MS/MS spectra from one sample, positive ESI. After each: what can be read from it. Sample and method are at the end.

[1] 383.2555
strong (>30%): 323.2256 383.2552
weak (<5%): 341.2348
Composition C20H40KO4+; not identified further. Another ion of the same compound would help confirm this. Some main peaks are unassigned, so the spectrum may be mixed. Retention 3.1 min.

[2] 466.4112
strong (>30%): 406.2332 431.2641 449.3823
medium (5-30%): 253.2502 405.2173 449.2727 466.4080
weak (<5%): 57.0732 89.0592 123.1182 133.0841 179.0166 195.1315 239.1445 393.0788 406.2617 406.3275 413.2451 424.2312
Likely formula C25H52O6 ([M+NH4]+, ion C25H56NO6+). Retention 3.1 min.

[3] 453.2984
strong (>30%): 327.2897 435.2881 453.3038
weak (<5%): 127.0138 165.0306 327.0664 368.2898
Likely formula C22H45O7P ([M+H]+, ion C22H46O7P+). Class: Glycerophospholipids. Confidence 0.84. Retention 3.2 min.
Peak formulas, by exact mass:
  327.2897 C20H39O3+
  435.2881 C22H44O6P+
Ranked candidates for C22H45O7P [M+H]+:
  15% CCCCCCCCCCCCCCCCC(=O)OCC(O)COP(=O)(OC)OC (in silico)
  85% something else

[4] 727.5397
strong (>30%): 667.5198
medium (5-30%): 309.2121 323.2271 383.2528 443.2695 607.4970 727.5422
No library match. Tentative formulas, best first: C38H81O8P2+ 0.14. Precursor loses C2H4O2 to 667.5198. Retention 3.2 min.

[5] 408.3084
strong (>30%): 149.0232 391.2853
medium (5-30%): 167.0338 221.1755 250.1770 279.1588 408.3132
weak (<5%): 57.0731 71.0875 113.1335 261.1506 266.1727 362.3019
Likely formula C24H38O4 ([M+NH4]+, ion C24H42NO4+). Class: Benzene and substituted derivatives. Confidence 0.87. Retention 3.3 min.
Peak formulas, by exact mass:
  149.0232 C8H5O3+
  167.0338 C8H7O4+
  221.1755 C11H25O4+
  279.1588 C16H23O4+
  391.2853 C24H39O4+
  408.3132 C24H42NO4+ (precursor)
Ranked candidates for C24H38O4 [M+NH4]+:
  30% Bis(2-ethylhexyl) terephthalate, CCCCC(CC)COC(=O)c1ccc(C(=O)OCC(CC)CCCC)cc1
  9% bis(2-ethylhexyl) benzene-1,3-dicarboxylate, CCCCC(CC)COC(=O)c1cccc(C(=O)OCC(CC)CCCC)c1
  6% dioctyl benzene-1,4-dicarboxylate, CCCCCCCCOC(=O)c1ccc(C(=O)OCCCCCCCC)cc1
  4% bis(6-methylheptyl) benzene-1,3-dicarboxylate, CC(C)CCCCCOC(=O)c1cccc(C(=O)OCCCCCC(C)C)c1
  4% dioctyl benzene-1,3-dicarboxylate, CCCCCCCCOC(=O)c1cccc(C(=O)OCCCCCCCC)c1
  47% something else

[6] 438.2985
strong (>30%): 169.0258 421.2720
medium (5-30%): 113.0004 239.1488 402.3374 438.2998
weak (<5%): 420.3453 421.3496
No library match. Tentative formulas, best first: C21H45NO6P+ 0.81. If C21H45NO6P+: main product ions: 421.2720 C21H42O6P+, 169.0258 C4H10O5P+, 113.0004 CH6O4P+. Precursor loses NH3 to 421.2720. Retention 3.3 min.

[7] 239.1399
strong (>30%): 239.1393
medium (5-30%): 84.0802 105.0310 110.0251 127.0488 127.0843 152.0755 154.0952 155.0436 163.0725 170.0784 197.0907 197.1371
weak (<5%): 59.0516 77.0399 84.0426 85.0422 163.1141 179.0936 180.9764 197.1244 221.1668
Tentative composition C12H19N2O3+. Another ion of the same compound would help confirm this. Retention 3.4 min.

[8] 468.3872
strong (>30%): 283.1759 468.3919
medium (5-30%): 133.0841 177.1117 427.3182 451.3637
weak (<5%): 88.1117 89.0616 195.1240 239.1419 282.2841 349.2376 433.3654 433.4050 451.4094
[M+NH4]+ of C24H50O7; a weak lead is Hexaethylene glycol monododecyl ether, CCCCCCCCCCCCOCCOCCOCCOCCOCCOCCO or something close to it. Confidence 0.51. Retention 3.4 min.
Peak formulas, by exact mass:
  283.1759 C12H27O7+
  451.3637 C24H51O7+
  468.3919 C24H54NO7+ (precursor)
Ranked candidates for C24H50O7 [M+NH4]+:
  27% Hexaethylene glycol monododecyl ether, CCCCCCCCCCCCOCCOCCOCCOCCOCCOCCO
  4% CCCCCCCCCCC(C)OCCOCCOCCOCCOCCOCCO (in silico)
  3% CCCCCCCC(CCCC)OCCOCCOCCOCCOCCOCCO
  66% something else

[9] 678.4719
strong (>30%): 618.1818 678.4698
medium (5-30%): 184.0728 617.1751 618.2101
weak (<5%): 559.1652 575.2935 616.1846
Tentative composition C35H69NO9P+. Retention 3.4 min.

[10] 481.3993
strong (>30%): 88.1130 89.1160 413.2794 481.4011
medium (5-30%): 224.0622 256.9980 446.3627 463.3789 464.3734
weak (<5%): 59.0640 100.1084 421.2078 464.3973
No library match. No formula scored well. Precursor loses NH3 to 464.3734, H2O + NH3 to 446.3627. Small ions: 88.1130 C5H14N+. Retention 3.4 min.

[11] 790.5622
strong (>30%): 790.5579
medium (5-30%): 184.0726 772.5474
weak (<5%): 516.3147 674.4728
Tentative composition C42H81NO10P+. Class: Glycerophospholipids. Confidence 0.74. Retention 3.4 min.
Peak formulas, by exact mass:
  184.0726 C5H15NO4P+
  772.5474 C42H79NO9P+
  790.5579 C42H81NO10P+ (precursor)

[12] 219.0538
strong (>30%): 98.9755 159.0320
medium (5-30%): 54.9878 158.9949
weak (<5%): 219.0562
Reads as metal adduct ion. Confidence 0.60. Retention 3.4 min.

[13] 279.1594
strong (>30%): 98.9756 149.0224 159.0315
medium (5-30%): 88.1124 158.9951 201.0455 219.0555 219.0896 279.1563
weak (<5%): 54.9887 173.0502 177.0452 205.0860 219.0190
Likely calcium adduct ion: CaC10H27N2O4+. Confidence 0.73. Retention 3.5 min.

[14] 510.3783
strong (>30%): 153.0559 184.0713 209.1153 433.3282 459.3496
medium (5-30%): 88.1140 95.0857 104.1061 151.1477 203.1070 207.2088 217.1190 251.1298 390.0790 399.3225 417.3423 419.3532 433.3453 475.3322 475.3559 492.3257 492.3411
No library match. No formula scored well. Small ions: 151.1477 C11H19+, 104.1061 C5H14NO+, 95.0857 C7H11+. Retention 3.5 min.

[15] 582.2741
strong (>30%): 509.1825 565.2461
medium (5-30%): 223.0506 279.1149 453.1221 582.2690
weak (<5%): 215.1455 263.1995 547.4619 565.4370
Tentative composition C29H46NO7P2+. Confidence 0.59. Retention 3.5 min.
Peak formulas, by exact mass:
  223.0506 C4H17O6P2+
  279.1149 C15H20O3P+
  453.1221 C21H27O7P2+
  509.1825 C25H35O7P2+
  565.2461 C29H43O7P2+
  582.2690 C29H46NO7P2+ (precursor)

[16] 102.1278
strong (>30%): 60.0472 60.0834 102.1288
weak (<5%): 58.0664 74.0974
Tentative composition C6H16N+. Retention 3.5 min.

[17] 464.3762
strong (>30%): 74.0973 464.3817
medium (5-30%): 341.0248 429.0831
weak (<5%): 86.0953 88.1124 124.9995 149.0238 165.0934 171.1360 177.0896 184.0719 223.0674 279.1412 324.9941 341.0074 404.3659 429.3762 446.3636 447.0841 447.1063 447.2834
Reads as siloxane background ion. This scan alone may not settle the call. Confidence 0.89. Retention 3.5 min.

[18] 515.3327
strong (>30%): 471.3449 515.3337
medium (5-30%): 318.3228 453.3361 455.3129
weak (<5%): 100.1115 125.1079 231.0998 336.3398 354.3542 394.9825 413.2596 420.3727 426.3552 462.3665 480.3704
Tentative composition C29H48NaO6+. Confidence 0.68. Retention 3.5 min.
Peak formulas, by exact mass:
  231.0998 C12H16NaO3+
  453.3361 C28H46NaO3+
  455.3129 C27H44NaO4+
  471.3449 C28H48NaO4+
  515.3337 C29H48NaO6+ (precursor)

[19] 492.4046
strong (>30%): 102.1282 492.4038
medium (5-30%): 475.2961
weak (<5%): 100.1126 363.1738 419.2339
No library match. Tentative formulas, best first: C30H54NO4+ 0.59. If right, neutral C30H53NO4, [M+H]+. Small ions: 102.1282 C6H16N+. Retention 3.5 min.

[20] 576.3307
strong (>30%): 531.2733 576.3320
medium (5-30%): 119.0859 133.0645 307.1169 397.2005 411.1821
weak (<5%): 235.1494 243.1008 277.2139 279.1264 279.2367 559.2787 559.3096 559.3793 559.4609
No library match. Tentative formulas, best first: C35H46NO6+ 0.12. Precursor loses C2H7N to 531.2733. Small ions: 119.0859 C9H11+. Retention 3.5 min.

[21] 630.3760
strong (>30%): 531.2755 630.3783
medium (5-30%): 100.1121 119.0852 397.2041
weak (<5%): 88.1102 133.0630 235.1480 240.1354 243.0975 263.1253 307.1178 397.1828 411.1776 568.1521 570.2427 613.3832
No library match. No formula scored well. Small ions: 119.0852 C9H11+, 100.1121 C6H14N+. Retention 3.6 min.

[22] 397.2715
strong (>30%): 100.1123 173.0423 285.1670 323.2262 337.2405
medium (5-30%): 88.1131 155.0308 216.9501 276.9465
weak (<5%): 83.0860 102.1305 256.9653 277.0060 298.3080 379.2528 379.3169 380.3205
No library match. No formula scored well. Small ions: 100.1123 C6H14N+, 88.1131 C5H14N+. Retention 3.6 min.

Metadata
Source: Rattus norvegicus
This injection: treatment: 8 weeks exercise training; time: 106 week of age; strain: high responder to training (HRT); material: plasma; sex: Female; method: RP LC-QTOF
Data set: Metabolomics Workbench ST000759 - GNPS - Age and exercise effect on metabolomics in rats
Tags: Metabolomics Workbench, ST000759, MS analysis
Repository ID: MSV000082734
